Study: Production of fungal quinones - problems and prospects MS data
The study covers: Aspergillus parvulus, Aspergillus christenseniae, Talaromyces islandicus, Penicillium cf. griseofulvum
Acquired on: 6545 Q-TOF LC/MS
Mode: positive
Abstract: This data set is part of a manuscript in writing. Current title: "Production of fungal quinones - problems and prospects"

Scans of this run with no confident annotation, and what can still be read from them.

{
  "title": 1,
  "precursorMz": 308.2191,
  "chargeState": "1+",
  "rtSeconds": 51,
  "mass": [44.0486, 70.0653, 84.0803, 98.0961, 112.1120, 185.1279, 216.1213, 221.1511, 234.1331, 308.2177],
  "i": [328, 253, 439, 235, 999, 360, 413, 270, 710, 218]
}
Small ions: 112.1120 C7H14N+, 98.0961 C6H12N+, 84.0803 C5H10N+, 70.0653 C4H8N+, 44.0486 C2H6N+. No formula scored well. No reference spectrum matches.

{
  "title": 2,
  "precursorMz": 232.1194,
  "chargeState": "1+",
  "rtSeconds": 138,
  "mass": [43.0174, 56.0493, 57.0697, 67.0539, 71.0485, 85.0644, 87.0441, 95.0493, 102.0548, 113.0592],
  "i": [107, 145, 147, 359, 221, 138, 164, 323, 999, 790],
  "ann": ["C2H3O+", "C3H6N+", "C4H9+", "C5H7+", "C4H7O+", "C5H9O+", "C4H7O2+", "C6H7O+", "C4H8NO2+", "C6H9O2+"]
}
Likely formula C10H17NO5 ([M+H]+, ion C10H18NO5+).
Possible structures for C10H17NO5 [M+H]+ (probability): CC(=CC(=O)N(O)CCCC(=O)O)CCO (in silico): 18%; other: 82%

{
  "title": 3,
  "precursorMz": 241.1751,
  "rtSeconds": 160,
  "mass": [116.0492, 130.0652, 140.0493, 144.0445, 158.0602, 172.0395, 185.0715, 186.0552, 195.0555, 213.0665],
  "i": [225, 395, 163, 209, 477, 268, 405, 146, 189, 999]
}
No formula scored well. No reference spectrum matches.
